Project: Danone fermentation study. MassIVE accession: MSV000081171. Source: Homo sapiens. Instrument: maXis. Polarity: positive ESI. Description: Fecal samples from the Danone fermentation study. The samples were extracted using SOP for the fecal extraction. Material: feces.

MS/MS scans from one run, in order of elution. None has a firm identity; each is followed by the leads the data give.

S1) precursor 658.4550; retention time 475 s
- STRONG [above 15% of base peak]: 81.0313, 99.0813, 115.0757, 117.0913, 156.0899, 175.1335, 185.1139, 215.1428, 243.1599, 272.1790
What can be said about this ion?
Fragments with one fitting formula: 117.0913 C6H13O2+, 115.0757 C6H11O2+.

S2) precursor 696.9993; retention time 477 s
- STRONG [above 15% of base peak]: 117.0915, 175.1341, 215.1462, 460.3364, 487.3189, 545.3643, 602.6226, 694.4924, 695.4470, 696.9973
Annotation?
Fragments with one fitting formula: 117.0915 C6H13O2+.

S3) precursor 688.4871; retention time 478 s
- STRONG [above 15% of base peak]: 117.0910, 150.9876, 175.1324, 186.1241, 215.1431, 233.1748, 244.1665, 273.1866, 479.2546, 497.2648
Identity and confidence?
Fragments with one fitting formula: 117.0910 C6H13O2+.

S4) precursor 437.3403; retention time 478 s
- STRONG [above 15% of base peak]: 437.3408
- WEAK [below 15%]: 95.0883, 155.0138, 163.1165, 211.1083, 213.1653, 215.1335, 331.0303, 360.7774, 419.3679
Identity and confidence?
Best ion formula, uncertain: C30H45O2+. This scan alone may not settle the call.

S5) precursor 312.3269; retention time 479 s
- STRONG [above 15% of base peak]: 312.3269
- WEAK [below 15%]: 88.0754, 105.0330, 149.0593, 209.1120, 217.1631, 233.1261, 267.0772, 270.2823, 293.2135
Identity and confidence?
The ion is C20H42NO+. This scan alone may not settle the call.

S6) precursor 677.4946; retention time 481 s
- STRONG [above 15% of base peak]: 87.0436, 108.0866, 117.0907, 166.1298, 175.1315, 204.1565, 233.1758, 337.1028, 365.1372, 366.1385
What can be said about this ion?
Best ion formula, uncertain: C40H69O8+. This scan alone may not settle the call.

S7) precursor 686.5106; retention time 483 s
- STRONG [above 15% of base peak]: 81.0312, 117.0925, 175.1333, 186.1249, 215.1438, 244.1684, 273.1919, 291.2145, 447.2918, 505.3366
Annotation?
No confident match or formula.

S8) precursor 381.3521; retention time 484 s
- STRONG [above 15% of base peak]: 133.1015 [C10H13+], 145.1016 [C11H13+], 381.3525 [precursor]
- WEAK [below 15%]: 81.0704 [C6H9+], 111.1165 [C8H15+], 131.0822, 147.1165 [C11H15+], 159.1163 [C12H15+], 173.1313 [C13H17+], 187.1482 [C14H19+ (loss of C14H26)]
What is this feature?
Best ion formula, uncertain: C28H45+. Confidence 0.67.

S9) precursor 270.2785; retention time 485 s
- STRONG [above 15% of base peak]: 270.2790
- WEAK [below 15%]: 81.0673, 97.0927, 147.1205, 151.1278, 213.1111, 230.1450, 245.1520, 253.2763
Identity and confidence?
Best ion formula, uncertain: C17H36NO+. This scan alone may not settle the call.

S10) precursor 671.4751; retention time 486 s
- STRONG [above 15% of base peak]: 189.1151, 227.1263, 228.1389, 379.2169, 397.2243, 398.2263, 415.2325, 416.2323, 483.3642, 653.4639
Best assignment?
The ion is C37H67O10+. This scan alone may not settle the call.

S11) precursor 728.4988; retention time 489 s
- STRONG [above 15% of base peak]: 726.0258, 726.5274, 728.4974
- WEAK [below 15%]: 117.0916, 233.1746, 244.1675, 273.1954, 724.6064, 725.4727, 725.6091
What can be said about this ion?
Fragments with one fitting formula: 117.0916 C6H13O2+.

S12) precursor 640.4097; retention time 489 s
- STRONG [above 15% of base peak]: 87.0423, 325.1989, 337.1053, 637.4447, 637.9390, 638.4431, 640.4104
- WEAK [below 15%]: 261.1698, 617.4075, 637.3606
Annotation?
No annotation.

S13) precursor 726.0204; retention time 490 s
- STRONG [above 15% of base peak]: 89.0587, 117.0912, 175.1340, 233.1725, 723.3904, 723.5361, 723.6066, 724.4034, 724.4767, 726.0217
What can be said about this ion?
Fragments with one fitting formula: 117.0912 C6H13O2+, 89.0587 C4H9O2+. Possible markers: 89.0587 (polyethylene glycol unit).

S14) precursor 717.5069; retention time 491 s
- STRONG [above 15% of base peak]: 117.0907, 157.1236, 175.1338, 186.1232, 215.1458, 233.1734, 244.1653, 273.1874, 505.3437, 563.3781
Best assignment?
Not annotated.

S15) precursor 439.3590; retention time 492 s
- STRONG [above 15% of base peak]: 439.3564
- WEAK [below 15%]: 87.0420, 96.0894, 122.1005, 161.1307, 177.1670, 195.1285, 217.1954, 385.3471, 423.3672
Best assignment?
The ion is C30H47O2+. This scan alone may not settle the call.

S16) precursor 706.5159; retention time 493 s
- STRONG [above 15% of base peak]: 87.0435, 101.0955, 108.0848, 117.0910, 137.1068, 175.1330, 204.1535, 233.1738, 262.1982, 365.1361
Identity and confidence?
Fragments with one fitting formula: 137.1068 C8H13N2+, 117.0910 C6H13O2+, 87.0435 C4H7O2+.

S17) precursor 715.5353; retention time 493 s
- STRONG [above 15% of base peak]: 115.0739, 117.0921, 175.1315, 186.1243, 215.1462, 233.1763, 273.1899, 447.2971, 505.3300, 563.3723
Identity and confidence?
Best ion formula, uncertain: C40H75O10+. This ion alone may not settle the call.

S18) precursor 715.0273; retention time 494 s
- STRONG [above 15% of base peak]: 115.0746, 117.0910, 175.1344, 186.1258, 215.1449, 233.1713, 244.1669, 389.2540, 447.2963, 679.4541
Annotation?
Fragments with one fitting formula: 117.0910 C6H13O2+.

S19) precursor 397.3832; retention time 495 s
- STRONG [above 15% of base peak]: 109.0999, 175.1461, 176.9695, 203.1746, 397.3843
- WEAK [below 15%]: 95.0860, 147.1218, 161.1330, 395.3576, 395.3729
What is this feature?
Best ion formula, uncertain: C29H49+.

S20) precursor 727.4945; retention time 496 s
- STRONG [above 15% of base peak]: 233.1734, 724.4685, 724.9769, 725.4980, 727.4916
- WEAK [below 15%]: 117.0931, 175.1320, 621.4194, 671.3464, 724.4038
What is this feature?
Unknown.

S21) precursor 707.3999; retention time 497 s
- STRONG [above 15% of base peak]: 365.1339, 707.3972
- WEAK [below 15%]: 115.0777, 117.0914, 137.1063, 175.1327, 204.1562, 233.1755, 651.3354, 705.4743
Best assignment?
Precursor loses C4H8 to 651.3354. Fragments with one fitting formula: 137.1063 C8H13N2+, 117.0914 C6H13O2+.

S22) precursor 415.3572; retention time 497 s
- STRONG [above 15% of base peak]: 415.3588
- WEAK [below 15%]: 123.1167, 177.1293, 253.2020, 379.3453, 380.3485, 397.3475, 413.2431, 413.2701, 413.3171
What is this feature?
Best ion formula, uncertain: C28H47O2+.

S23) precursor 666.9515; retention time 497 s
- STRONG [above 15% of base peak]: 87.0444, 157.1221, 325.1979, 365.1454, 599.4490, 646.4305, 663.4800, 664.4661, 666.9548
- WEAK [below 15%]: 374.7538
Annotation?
Fragments with one fitting formula: 87.0444 C4H7O2+.

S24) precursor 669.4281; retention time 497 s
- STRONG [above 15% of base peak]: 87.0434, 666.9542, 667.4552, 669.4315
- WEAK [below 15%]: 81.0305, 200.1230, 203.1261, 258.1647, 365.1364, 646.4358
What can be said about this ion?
Fragments with one fitting formula: 87.0434 C4H7O2+.

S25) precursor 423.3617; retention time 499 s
- STRONG [above 15% of base peak]: 107.0857 [C8H11+], 121.1020 [C9H13+], 133.1023, 217.1938 [C16H25+], 219.1754, 327.2685 [C23H35O+ (loss of C7H12)], 339.2676 [C24H35O+ (loss of C6H12)], 423.3611 [precursor]
- WEAK [below 15%]: 109.1002 [C8H13+], 328.2700
Which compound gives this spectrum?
Likely formula C30H46O ([M+H]+, ion C30H47O+). Confidence 0.81.

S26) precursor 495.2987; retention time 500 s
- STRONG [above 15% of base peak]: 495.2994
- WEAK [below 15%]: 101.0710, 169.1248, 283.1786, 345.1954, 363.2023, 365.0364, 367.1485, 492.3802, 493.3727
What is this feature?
The ion is C29H45NaO3P+. This ion alone may not settle the call.

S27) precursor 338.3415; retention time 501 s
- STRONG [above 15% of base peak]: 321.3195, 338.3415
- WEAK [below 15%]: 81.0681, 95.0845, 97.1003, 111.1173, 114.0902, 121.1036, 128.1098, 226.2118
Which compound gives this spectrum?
The ion is C22H44NO+.

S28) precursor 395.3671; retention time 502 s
- STRONG [above 15% of base peak]: 395.3671 [precursor]
- WEAK [below 15%]: 81.0698 [C6H9+], 125.1317 [C9H17+], 133.1006 [C10H13+], 145.1001 [C11H13+], 147.1157 [C11H15+], 157.1010 [C12H13+], 159.1164 [C12H15+], 161.1329 [C12H17+], 173.1337
What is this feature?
Best ion formula, uncertain: C29H47+. Likely class: Steroids and steroid derivatives. Confidence 0.88.
Ranked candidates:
- Ikshusterol, CCC(CCC(C)C1CCC2C3C(O)C=C4CC(O)CCC4(C)C3CCC12C)C(C)C as [M+H-2H2O]+ (0.19)
- Stigmast-4-ene-3,6-diol, CCC(CCC(C)C1CCC2C3CC(O)C4=CC(O)CCC4(C)C3CCC12C)C(C)C as [M+H-2H2O]+ (0.04)
- CCC(CCC(C)C1CCC2C3C=CC4=CC=CCC4(C)C3CCC12C)C(C)C as [M+H]+ (0.04)
- something else (0.73)

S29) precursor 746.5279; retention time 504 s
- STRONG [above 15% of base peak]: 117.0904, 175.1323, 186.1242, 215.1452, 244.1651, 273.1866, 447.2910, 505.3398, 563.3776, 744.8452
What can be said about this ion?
Unassigned.

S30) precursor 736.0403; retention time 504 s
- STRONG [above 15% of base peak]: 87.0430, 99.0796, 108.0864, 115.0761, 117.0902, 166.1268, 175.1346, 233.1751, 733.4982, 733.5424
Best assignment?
Fragments with one fitting formula: 115.0761 C6H11O2+, 87.0430 C4H7O2+.

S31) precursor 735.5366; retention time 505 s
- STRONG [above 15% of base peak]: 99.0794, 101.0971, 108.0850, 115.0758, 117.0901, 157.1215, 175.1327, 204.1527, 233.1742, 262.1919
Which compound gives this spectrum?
Fragments with one fitting formula: 115.0758 C6H11O2+.

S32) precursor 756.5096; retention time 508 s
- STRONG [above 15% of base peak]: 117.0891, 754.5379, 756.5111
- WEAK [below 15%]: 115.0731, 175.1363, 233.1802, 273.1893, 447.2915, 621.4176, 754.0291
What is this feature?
No annotation.

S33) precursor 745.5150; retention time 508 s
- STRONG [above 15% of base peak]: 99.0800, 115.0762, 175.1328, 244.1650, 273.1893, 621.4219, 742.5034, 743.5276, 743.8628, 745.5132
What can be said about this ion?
Unknown.

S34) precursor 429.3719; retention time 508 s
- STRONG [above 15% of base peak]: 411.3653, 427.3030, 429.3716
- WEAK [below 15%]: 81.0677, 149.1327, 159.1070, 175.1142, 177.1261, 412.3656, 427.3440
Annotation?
Best ion formula, uncertain: C29H49O2+.
